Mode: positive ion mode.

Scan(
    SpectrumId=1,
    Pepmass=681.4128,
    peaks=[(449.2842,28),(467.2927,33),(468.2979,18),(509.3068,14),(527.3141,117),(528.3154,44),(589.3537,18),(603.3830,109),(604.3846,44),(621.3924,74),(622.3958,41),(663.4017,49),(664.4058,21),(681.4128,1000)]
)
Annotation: [M+Na]+ of C42H58O6, probably Fucoxanthin, CC(=O)OC1CC(C)(C)C(=C=CC(C)=CC=CC(C)=CC=CC=C(C)C=CC=C(C)C(=O)CC23OC2(C)CC(O)CC3(C)C)C(C)(O)C1. It comes off at 8.4 min.
Fragment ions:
  m/z 681.4128 C42H58NaO6+ precursor
  m/z 663.4017 C42H56NaO5+ loss of H2O
  m/z 621.3924 C40H54NaO4+ loss of C2H4O2
  m/z 589.3537 C37H49O6+ loss of C5H9Na
  m/z 509.3068 C35H41O3+
  m/z 468.2979 C31H41NaO2+•
  m/z 449.2842 C33H37O+
Ranked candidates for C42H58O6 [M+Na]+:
  Fucoxanthin, CC(=O)OC1CC(C)(C)C(=C=CC(C)=CC=CC(C)=CC=CC=C(C)C=CC=C(C)C(=O)CC23OC2(C)CC(O)CC3(C)C)C(C)(O)C1 (0.80)
  CC(=O)OC1CC(C)(C)C2(C=CC(C)=CC=CC(C)=CC=CC=C(C)C=CC=C(C)C(=O)CC34OC3(C)CC(O)CC4(C)C)OC2(C)C1 (0.03)
  something else (0.17)

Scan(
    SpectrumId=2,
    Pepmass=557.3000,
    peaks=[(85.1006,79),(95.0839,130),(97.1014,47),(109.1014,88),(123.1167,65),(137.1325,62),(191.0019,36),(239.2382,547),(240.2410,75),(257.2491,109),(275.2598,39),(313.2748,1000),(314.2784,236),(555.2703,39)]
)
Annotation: The ion is C25H49O11S+. This ion alone may not settle the call. It comes off at 7.3 min.

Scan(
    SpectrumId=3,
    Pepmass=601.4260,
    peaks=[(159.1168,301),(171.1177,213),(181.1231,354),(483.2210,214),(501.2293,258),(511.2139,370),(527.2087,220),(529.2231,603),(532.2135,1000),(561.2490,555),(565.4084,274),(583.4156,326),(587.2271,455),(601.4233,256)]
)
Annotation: The ion is C40H57O4+. This scan alone may not settle the call. It comes off at 7.9 min.

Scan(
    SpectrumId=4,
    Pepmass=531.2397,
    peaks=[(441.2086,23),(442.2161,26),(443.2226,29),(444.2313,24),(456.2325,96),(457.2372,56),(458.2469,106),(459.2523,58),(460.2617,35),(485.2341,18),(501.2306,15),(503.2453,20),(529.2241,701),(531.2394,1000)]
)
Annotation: Formula candidates: C27H40NaO7S+ 0.22; C33H31N4O3+ 0.11. It comes off at 9.1 min.

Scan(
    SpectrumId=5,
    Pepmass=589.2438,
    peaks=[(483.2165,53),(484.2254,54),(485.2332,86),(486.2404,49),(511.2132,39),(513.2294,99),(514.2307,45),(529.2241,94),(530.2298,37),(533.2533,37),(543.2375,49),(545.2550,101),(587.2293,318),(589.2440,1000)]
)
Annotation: Best ion formula, uncertain: C35H33N4O5+. It comes off at 8.6 min.
Fragment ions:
  m/z 589.2440 C35H33N4O5+ precursor
  m/z 545.2550 C34H33N4O3+ loss of CO2
  m/z 543.2375 C34H31N4O3+ loss of CH2O2
  m/z 533.2533 C33H33N4O3+ loss of C2O2
  m/z 529.2241 C33H29N4O3+ loss of C2H4O2
  m/z 513.2294 C33H29N4O2+ loss of C2H4O3
  m/z 511.2132 C33H27N4O2+ loss of C2H6O3
Ranked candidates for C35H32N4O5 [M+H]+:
  C=Cc1c(C)c2cc3nc(c4c5[nH]c(cc6nc(cc1[nH]2)C(C)=C6CC)c(C)c5C(=O)C4C(=O)OC)C(C=CC(=O)O)=C3C (0.47)
  something else (0.53)

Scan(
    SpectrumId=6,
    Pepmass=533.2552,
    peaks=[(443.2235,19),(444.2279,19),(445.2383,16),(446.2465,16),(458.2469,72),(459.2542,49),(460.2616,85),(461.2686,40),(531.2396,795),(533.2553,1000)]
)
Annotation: Formula candidates: C20H41N2O14+ 0.13. It comes off at 9.1 min.

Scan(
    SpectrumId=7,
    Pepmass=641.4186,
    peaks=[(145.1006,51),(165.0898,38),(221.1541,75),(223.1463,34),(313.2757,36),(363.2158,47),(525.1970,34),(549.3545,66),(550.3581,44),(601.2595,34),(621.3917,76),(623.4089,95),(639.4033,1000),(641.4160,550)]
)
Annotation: Best ion formula, uncertain: C40H58NaO5+. This ion alone may not settle the call. It comes off at 7.3 min.

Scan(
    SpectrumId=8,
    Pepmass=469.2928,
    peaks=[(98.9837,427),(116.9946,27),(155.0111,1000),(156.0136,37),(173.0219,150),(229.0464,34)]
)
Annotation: Tentatively the lipid LPG O-16:1 (C22H45O8P, [M+H]+). It comes off at 7.8 min.
Fragment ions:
  m/z 173.0219 C3H10O6P+
  m/z 155.0111 C3H8O5P+
  m/z 98.9837 H4O4P+

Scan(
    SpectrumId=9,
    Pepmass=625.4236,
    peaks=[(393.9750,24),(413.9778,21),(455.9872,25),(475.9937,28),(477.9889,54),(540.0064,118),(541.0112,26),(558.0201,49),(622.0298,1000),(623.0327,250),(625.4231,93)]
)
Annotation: Best ion formula, uncertain: C40H58NaO4+. This ion alone may not settle the call. Much of the strong signal is not assigned to this ion. It comes off at 9.0 min.

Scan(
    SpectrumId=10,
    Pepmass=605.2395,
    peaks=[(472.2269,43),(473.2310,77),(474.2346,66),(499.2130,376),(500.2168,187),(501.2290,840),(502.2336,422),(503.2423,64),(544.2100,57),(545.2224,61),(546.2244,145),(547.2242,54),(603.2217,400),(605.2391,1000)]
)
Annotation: Best ion formula, uncertain: C35H33N4O6+. Class: Tetrapyrroles and derivatives. It comes off at 8.7 min.
Fragment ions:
  m/z 605.2391 C35H33N4O6+ precursor
  m/z 547.2242 C34H31N2O5+ loss of CH2N2O
  m/z 546.2244 C33H30N4O4+•
  m/z 503.2423 C32H31N4O2+
  m/z 472.2269 C33H30NO2+
Ranked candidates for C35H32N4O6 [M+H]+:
  C=Cc1c(C)c2cc3nc(c4c5[nH]c(cc6nc(cc1[nH]2)C(C)=C6CC)c(C)c5C(=O)C4(O)C(=O)OC)C(C=CC(=O)O)=C3C (0.42)
  something else (0.58)

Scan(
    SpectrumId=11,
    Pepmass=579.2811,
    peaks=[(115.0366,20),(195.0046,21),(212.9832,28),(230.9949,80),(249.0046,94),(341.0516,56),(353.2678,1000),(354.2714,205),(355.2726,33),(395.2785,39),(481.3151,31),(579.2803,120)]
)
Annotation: Likely the lipid SQMG 16:0 (C25H48O11S, [M+Na]+). It comes off at 7.3 min.
Fragment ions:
  m/z 579.2803 C25H48NaO11S+ precursor
  m/z 341.0516 C9H18NaO10S+
  m/z 249.0046 C6H10NaO7S+
  m/z 230.9949 C8H7O6S+

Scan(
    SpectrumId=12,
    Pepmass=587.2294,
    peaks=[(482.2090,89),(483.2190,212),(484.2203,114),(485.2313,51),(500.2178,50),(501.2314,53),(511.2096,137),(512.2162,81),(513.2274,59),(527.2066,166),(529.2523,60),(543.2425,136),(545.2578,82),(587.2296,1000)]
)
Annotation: Mass differences fit C2H4O2 to 527.2066, C2H2O3 to 513.2274. It comes off at 7.7 min.

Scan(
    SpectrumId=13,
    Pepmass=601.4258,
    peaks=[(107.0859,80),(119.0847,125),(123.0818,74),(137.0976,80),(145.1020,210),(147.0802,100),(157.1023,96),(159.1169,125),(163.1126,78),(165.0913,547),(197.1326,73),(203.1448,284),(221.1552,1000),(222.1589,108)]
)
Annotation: Best ion formula, uncertain: C40H57O4+. This scan alone may not settle the call. It comes off at 8.9 min.

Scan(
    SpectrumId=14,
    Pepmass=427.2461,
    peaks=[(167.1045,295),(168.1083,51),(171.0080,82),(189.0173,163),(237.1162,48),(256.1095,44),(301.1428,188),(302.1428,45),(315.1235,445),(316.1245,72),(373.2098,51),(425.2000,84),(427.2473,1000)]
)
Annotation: Best ion formula, uncertain: C24H36NaO5+. This scan alone may not settle the call. It comes off at 8.0 min.

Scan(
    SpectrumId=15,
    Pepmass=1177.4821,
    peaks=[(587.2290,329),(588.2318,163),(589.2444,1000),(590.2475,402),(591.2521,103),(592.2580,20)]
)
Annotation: Best ion formula, uncertain: C70H65N8O10+. This ion alone may not settle the call. Much of the strong signal is not assigned to this ion. It comes off at 8.6 min.

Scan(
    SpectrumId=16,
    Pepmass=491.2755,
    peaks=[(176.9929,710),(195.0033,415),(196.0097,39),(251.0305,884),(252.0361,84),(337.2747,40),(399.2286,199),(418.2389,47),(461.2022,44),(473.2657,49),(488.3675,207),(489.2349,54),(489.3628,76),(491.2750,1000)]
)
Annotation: The ion is C22H45NaO8P+. It comes off at 7.9 min.
Fragment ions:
  m/z 491.2750 C22H45NaO8P+ precursor
  m/z 473.2657 C22H43NaO7P+ loss of H2O
  m/z 337.2747 C21H37O3+
  m/z 195.0033 C3H9NaO6P+
  m/z 176.9929 C3H7NaO5P+

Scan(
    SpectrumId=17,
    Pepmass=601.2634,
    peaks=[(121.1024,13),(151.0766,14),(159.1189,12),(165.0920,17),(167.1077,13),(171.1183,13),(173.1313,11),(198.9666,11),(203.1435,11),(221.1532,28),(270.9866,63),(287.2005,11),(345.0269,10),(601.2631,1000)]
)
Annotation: Best ion formula, uncertain: C30H42NaO11+. It comes off at 7.3 min.
Fragment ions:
  m/z 601.2631 C30H42NaO11+ precursor
  m/z 287.2005 C19H27O2+
  m/z 221.1532 C14H21O2+
  m/z 203.1435 C14H19O+
Ranked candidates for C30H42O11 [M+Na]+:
  C=C1C2CC(OC(C)=O)C3C4(C)C(OC(C)=O)CC(O)C(C)(C)C4C(OC(C)=O)C(OC(C)=O)C3(C2)C1OC(C)=O (0.05)
  C=C1C(OC(C)=O)CC(OC(C)=O)C(C)(C)C(=O)C(OC(C)=O)CC23CC(C)(OC(C)=O)C(CCC12)C3OC(C)=O (0.05)
  CC(=O)OC1C2=C(C)CCC(C(OC(C)=O)C3C4(OC(C)=O)COC4CC(OC(C)=O)C3(C)C1OC(C)=O)C2(C)C (0.04)
  C=C1C(OC(C)=O)CC(OC(C)=O)C(C)(C)C=CC(C)C(=O)C2(OC(C)=O)CC(C)C(OC(C)=O)C2C1OC(C)=O (0.04)
  something else (0.82)

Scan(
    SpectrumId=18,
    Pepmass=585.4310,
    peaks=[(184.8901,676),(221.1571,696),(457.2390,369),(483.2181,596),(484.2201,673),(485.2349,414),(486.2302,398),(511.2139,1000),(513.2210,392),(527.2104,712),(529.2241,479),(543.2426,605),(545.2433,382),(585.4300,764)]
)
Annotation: Best ion formula, uncertain: C40H57O3+. This ion alone may not settle the call. Much of the strong signal is not assigned to this ion. It comes off at 9.0 min.

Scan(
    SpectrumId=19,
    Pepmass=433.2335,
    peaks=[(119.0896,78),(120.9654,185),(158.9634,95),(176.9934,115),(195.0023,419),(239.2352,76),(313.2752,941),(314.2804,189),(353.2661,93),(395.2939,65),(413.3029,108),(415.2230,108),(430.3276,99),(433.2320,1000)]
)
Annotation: The ion is C19H39NaO7P+. It comes off at 7.6 min.

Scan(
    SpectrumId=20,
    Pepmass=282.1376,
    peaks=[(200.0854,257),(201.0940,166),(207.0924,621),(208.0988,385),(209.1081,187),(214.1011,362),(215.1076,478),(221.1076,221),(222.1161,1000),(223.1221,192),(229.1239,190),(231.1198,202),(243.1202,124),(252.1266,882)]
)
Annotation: Mass differences fit CH2O to 252.1266, C2H4O2 to 222.1161. It comes off at 8.1 min.

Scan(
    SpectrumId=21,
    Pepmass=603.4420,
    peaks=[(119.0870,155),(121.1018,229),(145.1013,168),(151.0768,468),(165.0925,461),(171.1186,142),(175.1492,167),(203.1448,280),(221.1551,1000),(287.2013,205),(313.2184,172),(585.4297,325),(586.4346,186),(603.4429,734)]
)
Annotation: Best ion formula, uncertain: C40H59O4+. This ion alone may not settle the call. It comes off at 9.0 min.

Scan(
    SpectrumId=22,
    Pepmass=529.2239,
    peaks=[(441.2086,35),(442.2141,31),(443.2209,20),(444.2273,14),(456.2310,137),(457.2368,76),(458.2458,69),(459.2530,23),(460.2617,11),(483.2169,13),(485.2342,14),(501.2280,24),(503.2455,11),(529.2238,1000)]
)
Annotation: Mass differences fit CO to 501.2280, C3H2O3 to 443.2209. It comes off at 9.2 min.

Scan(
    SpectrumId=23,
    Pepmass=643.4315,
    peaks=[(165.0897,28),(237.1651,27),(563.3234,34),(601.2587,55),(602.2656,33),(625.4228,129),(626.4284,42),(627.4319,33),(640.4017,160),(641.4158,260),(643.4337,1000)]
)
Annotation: Likely formula C40H60O5 ([M+Na]+, ion C40H60NaO5+). It comes off at 7.4 min.

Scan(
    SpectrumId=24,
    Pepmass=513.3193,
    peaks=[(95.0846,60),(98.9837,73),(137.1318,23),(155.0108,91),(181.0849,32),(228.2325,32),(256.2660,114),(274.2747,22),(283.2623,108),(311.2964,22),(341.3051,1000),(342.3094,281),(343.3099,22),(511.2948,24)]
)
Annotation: Tentatively the lipid LPG 18:0 (C24H49O9P, [M+H]+). This scan alone may not settle the call. It comes off at 8.7 min.
Fragment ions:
  m/z 341.3051 C21H41O3+
  m/z 283.2623 C18H35O2+
  m/z 155.0108 C3H8O5P+
  m/z 98.9837 H4O4P+
  m/z 95.0846 C7H11+

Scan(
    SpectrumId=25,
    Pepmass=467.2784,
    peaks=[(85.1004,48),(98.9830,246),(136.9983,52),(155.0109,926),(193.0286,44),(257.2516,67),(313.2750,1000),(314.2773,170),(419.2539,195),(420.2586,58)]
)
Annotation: Likely the lipid LPG 16:0 (C22H45O9P, [M+H-H2O]+). It comes off at 7.5 min.
Fragment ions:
  m/z 419.2539 C21H40O6P+ loss of CH4O2
  m/z 313.2750 C19H37O3+
  m/z 155.0109 C3H8O5P+
  m/z 85.1004 C6H13+

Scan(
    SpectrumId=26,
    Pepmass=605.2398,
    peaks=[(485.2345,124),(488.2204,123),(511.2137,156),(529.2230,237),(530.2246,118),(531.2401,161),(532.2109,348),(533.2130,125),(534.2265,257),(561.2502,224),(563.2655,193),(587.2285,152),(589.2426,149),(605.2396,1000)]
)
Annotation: Likely formula C35H32N4O6 ([M+H]+, ion C35H33N4O6+). It comes off at 7.9 min.
Fragment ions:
  m/z 605.2396 C35H33N4O6+ precursor
  m/z 587.2285 C35H31N4O5+ loss of H2O
  m/z 561.2502 C34H33N4O4+ loss of CO2
  m/z 534.2265 C34H32NO5+ loss of CHN3O
  m/z 532.2109 C34H30NO5+ loss of CH3N3O
  m/z 531.2401 C33H31N4O3+ loss of C2H2O3
  m/z 529.2230 C33H29N4O3+ loss of C2H4O3
  m/z 485.2345 C32H29N4O+
Ranked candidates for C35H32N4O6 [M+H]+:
  C=Cc1c(C)c2cc3nc(c4c5[nH]c(cc6nc(cc1[nH]2)C(C)=C6CC)c(C)c5C(=O)C4(O)C(=O)OC)C(C=CC(=O)O)=C3C (0.16)
  C=CC1=C(C)C2=CC3=NC(=CC4=NC(=CC5=NC(=CC1=N2)C(C)=C5CCC(=O)O)C(CCC(=O)O)=C4C)C(C)=C3C=CC(=O)O (in silico) (0.08)
  something else (0.76)

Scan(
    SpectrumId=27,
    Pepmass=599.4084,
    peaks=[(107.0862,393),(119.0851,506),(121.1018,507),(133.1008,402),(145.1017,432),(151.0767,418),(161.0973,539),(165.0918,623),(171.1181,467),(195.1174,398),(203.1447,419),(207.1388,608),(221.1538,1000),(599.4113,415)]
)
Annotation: Best ion formula, uncertain: C40H55O4+. This scan alone may not settle the call. It comes off at 7.3 min.
Fragment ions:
  m/z 599.4113 C40H55O4+ precursor
  m/z 221.1538 C14H21O2+
  m/z 207.1388 C13H19O2+
  m/z 195.1174 C15H15+
  m/z 165.0918 C10H13O2+
  m/z 145.1017 C11H13+
  m/z 133.1008 C10H13+
  m/z 121.1018 C9H13+
  m/z 119.0851 C9H11+
  m/z 107.0862 C8H11+

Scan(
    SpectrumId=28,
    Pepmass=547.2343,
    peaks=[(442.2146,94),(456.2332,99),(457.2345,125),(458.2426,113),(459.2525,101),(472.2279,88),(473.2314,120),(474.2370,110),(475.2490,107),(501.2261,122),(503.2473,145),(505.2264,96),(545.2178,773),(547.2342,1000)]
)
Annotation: Mass differences fit CH2O2 to 501.2261, C2H2O3 to 473.2314. It comes off at 8.5 min.

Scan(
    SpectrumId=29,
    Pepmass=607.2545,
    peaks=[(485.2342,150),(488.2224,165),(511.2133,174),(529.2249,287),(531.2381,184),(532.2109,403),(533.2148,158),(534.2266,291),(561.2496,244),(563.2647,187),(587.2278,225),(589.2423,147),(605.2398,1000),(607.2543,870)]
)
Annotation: Likely formula C35H34N4O6 ([M+H]+, ion C35H35N4O6+). It comes off at 7.9 min.
Fragment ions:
  m/z 607.2543 C35H35N4O6+ precursor
  m/z 589.2423 C35H33N4O5+ loss of H2O
  m/z 563.2647 C34H35N4O4+ loss of CO2
  m/z 561.2496 C34H33N4O4+ loss of CH2O2
  m/z 534.2266 C34H32NO5+ loss of CH3N3O
  m/z 532.2109 C34H30NO5+ loss of CH5N3O
  m/z 531.2381 C33H31N4O3+ loss of C2H4O3
  m/z 488.2224 C33H30NO3+
Ranked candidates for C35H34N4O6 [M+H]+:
  C=Cc1c(C)c2cc3nc(cc4[nH]c(cc5nc(cc1[nH]2)C(C)=C5CCC(=O)O)c(C)c4C=CC(=O)O)C(CCC(=O)O)=C3C (0.29)
  C=CC1=C(C)C2=NC1=CC1=NC(=CC3=NC(=C(CC(=O)OC)C4=NC(=C2)C(C)=C4CCC(=O)O)C(C(=O)O)=C3C)C(CC)=C1C (in silico) (0.05)
  something else (0.66)

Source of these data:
Species: Kyphosus sandwicensis
Acquired on: maXis
Preparation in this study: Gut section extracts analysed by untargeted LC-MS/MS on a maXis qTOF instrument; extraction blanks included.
This injection: setting: farmed; treatment: Sargassum diet; material: hindgut
Project: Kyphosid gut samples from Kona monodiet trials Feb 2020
Keywords: fish, seaweed, digestion, metabolomics
